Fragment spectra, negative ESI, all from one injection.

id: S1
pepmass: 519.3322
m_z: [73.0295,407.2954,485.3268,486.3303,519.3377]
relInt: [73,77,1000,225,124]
Ion formula C30H47O7-; adduct and structure open. CE 27.5.

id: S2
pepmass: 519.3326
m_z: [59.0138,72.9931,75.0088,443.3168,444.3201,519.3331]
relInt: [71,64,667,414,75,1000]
Best ion formula, uncertain: C30H47O7-. CE 27.5.
Peaks: 519.3331 = C30H47O7- precursor; 443.3168 = C28H43O4- loss of C2H4O3; 75.0088 = C2H3O3-; 72.9931 = C2HO3-; 59.0138 = C2H3O2-

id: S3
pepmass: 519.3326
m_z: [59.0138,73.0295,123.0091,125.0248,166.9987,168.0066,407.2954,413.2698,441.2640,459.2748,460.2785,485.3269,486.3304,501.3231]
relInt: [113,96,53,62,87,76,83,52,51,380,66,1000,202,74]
Ion formula C30H47O7-; adduct and structure open. CE 27.5.

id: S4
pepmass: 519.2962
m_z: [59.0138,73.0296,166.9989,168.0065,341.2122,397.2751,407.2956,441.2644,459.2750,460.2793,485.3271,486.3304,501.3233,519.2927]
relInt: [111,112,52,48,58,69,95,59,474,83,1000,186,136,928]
Mass differences fit C2H4O2 to 459.2750. Low-mass fragments fit 73.0296 C3H5O2-, 59.0138 C2H3O2-. CE 27.5.

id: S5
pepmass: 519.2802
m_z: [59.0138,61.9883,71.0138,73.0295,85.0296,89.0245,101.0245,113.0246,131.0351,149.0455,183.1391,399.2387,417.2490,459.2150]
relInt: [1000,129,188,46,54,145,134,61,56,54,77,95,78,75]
Best ion formula, uncertain: C25H43O11-. CE 27.5.
Peaks: 417.2490 = C21H37O8-; 399.2387 = C21H35O7-; 183.1391 = C11H19O2-; 149.0455 = C5H9O5-; 131.0351 = C5H7O4-; 113.0246 = C5H5O3-; 101.0245 = C4H5O3-; 89.0245 = C3H5O3-; 85.0296 = C4H5O2-; 73.0295 = C3H5O2-; 71.0138 = C3H3O2-; 59.0138 = C2H3O2-

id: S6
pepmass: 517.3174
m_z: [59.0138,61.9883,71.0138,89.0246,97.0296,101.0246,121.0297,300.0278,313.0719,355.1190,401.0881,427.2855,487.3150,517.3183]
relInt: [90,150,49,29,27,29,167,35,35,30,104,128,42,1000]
Low-mass fragments fit 101.0246 C4H5O3-, 97.0296 C5H5O2-, 89.0246 C3H5O3-, 71.0138 C3H3O2-, 59.0138 C2H3O2-. CE 27.5.

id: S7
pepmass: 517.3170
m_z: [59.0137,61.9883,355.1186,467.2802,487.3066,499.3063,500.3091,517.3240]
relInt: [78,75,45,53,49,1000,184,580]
Mass differences fit H2O to 499.3063. Tentative formulas, best first: C30H45O7-, score 0.88; C31H41N4O3-, score 0.09. Under C30H45O7-: fragment formulas: 499.3063 C30H43O6-, 487.3066 C29H43O6-, 467.2802 C29H39O5-, 59.0137 C2H3O2-. CE 27.5.

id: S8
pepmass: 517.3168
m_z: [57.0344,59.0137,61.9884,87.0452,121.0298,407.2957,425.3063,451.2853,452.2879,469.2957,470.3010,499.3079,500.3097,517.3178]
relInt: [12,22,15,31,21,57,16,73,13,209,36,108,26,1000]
Best ion formula, uncertain: C30H45O7-. CE 27.5.
Peaks: 517.3178 = C30H45O7- precursor; 499.3079 = C30H43O6- loss of H2O; 469.2957 = C29H41O5- loss of CH4O2; 451.2853 = C29H39O4- loss of CH6O3; 425.3063 = C28H41O3- loss of C2H4O4; 407.2957 = C28H39O2-; 121.0298 = C7H5O2-; 87.0452 = C4H7O2-; 59.0137 = C2H3O2-; 57.0344 = C3H5O-

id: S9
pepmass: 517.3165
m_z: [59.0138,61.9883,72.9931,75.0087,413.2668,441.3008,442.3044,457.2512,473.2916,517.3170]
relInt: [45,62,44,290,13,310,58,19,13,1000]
Best ion formula, uncertain: C30H45O7-. CE 27.5.
Peaks: 517.3170 = C30H45O7- precursor; 473.2916 = C28H41O6- loss of C2H4O; 441.3008 = C28H41O4- loss of C2H4O3; 75.0087 = C2H3O3-; 72.9931 = C2HO3-; 59.0138 = C2H3O2-

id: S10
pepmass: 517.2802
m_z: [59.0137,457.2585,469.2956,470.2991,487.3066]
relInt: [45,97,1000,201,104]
Best ion formula, uncertain: C29H41O8-. CE 27.5.

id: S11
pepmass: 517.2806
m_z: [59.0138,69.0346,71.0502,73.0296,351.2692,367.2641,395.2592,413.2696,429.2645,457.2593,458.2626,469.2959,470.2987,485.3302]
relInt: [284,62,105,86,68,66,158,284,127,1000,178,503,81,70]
Mass differences fit C2H4O2 to 457.2593. Low-mass fragments fit 73.0296 C3H5O2-, 71.0502 C4H7O-, 69.0346 C4H5O-, 59.0138 C2H3O2-. CE 27.5.

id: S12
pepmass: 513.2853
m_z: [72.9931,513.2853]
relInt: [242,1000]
Best ion formula, uncertain: C30H41O7-. CE 27.5.
Peaks: 513.2853 = C30H41O7- precursor; 72.9931 = C2HO3-

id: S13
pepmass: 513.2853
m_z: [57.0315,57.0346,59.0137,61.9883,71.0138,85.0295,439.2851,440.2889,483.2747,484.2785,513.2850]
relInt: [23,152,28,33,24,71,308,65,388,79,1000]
Best ion formula, uncertain: C30H41O7-. CE 27.5.
Peaks: 513.2850 = C30H41O7- precursor; 483.2747 = C29H39O6- loss of CH2O; 439.2851 = C28H39O4- loss of C2H2O3; 85.0295 = C4H5O2-; 71.0138 = C3H3O2-; 59.0137 = C2H3O2-; 57.0346 = C3H5O-

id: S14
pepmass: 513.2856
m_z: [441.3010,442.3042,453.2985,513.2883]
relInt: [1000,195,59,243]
Best ion formula, uncertain: C30H41O7-. CE 27.5.
Peaks: 513.2883 = C30H41O7- precursor; 441.3010 = C28H41O4- loss of C2O3

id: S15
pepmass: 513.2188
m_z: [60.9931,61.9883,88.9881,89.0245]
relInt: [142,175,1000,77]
Best ion formula, uncertain: C21H37O14-. CE 27.5.
Peaks: 89.0245 = C3H5O3-; 88.9881 = C2HO4-; 60.9931 = CHO3-

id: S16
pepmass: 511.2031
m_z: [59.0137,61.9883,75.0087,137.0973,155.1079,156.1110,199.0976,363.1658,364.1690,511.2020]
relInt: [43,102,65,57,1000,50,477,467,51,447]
Best ion formula, uncertain: C21H35O14-. CE 27.5.
Peaks: 511.2020 = C21H35O14- precursor; 363.1658 = C16H27O9-; 199.0976 = C10H15O4-; 155.1079 = C9H15O2-; 137.0973 = C9H13O-; 75.0087 = C2H3O3-; 59.0137 = C2H3O2-

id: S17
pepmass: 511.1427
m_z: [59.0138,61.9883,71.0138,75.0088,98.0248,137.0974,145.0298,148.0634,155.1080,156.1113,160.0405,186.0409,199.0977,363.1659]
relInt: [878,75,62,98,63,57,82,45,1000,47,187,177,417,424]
Low-mass fragments fit 155.1080 C9H15O2-, 137.0974 C9H13O-, 98.0248 C4H4NO2-, 75.0088 C2H3O3-, 71.0138 C3H3O2-, 59.0138 C2H3O2-. CE 27.5.

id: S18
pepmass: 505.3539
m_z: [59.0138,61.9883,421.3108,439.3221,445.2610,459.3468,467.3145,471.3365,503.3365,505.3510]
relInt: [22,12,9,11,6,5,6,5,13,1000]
Best ion formula, uncertain: C30H49O6-. CE 27.5.
Peaks: 505.3510 = C30H49O6- precursor; 459.3468 = C29H47O4- loss of CH2O2; 439.3221 = C29H43O3- loss of CH6O3; 421.3108 = C29H41O2- loss of CH8O4; 59.0138 = C2H3O2-

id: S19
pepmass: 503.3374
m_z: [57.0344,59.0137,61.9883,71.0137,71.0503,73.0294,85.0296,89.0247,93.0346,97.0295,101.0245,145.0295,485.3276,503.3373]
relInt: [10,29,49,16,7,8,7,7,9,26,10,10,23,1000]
Best ion formula, uncertain: C30H47O6-. CE 27.5.
Peaks: 503.3373 = C30H47O6- precursor; 485.3276 = C30H45O5- loss of H2O; 145.0295 = C9H5O2-; 101.0245 = C4H5O3-; 97.0295 = C5H5O2-; 93.0346 = C6H5O-; 89.0247 = C3H5O3-; 85.0296 = C4H5O2-; 73.0294 = C3H5O2-; 71.0503 = C4H7O-; 71.0137 = C3H3O2-; 59.0137 = C2H3O2-; 57.0344 = C3H5O-

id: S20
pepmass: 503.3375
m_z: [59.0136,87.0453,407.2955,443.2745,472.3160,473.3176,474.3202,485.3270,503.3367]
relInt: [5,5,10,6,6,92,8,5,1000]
Best ion formula, uncertain: C30H47O6-. CE 27.5.

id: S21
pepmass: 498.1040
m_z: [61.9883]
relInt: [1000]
Tentative formulas, best first: C24H20NO11-, score 0.88. CE 27.5.

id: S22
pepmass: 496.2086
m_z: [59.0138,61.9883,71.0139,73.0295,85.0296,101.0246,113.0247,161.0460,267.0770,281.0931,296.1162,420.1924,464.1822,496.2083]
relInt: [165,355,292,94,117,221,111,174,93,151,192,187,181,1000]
Best ion formula, uncertain: C26H30N3O7-. CE 27.5.
Peaks: 496.2083 = C26H30N3O7- precursor; 464.1822 = C25H26N3O6- loss of CH4O; 420.1924 = C24H26N3O4- loss of C2H4O3; 296.1162 = C17H16N2O3-•; 281.0931 = C16H13N2O3-; 267.0770 = C15H11N2O3-; 161.0460 = C6H9O5-; 113.0247 = C5H5O3-; 101.0246 = C4H5O3-; 85.0296 = C4H5O2-; 73.0295 = C3H5O2-; 71.0139 = C3H3O2-; 59.0138 = C2H3O2-

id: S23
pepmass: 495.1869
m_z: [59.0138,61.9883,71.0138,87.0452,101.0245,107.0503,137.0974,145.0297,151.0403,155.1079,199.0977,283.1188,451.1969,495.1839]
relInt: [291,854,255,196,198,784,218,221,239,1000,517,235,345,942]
Mass differences fit CO2 to 451.1969. Low-mass fragments fit 155.1079 C9H15O2-, 137.0974 C9H13O-, 107.0503 C7H7O-, 101.0245 C4H5O3-, 87.0452 C4H7O2-, 71.0138 C3H3O2-, 59.0138 C2H3O2-. CE 27.5.

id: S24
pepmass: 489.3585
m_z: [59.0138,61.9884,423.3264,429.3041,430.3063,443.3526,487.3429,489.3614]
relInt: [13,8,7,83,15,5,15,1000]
Ion formula C30H49O5-; adduct and structure open. CE 27.5.

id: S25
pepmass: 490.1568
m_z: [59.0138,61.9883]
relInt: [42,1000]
Tentative formulas, best first: C20H28NO13-, score 0.76. CE 27.5.

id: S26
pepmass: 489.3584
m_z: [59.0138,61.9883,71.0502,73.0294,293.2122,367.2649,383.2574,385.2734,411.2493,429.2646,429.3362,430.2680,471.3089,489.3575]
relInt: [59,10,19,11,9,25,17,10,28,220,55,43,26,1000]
Best ion formula, uncertain: C30H49O5-. CE 27.5.

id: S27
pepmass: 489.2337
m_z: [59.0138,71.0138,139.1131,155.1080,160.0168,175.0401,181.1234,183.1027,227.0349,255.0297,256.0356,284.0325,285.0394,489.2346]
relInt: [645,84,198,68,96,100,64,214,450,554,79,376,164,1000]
Best ion formula, uncertain: C23H37O11-. CE 27.5.
Peaks: 489.2346 = C23H37O11- precursor; 227.0349 = C13H7O4-; 183.1027 = C10H15O3-; 181.1234 = C11H17O2-; 175.0401 = C10H7O3-; 155.1080 = C9H15O2-; 139.1131 = C9H15O-; 71.0138 = C3H3O2-; 59.0138 = C2H3O2-

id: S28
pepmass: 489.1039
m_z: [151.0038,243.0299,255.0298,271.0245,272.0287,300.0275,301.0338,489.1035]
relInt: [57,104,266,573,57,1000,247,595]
Tentatively CC(=O)OC1C(C)OC(Oc2c(-c3ccc(O)c(O)c3)oc3cc(O)cc(O)c3c2=O)C(O)C1O or a related isomer (C23H22O12, [M-H]-). CE 27.5.
Peaks: 489.1035 = C23H21O12- precursor; 300.0275 = C15H8O7-•; 243.0299 = C13H7O5-

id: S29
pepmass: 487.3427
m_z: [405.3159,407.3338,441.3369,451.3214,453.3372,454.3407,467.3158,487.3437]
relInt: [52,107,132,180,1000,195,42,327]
Ion formula C30H47O5-; adduct and structure open. CE 27.5.
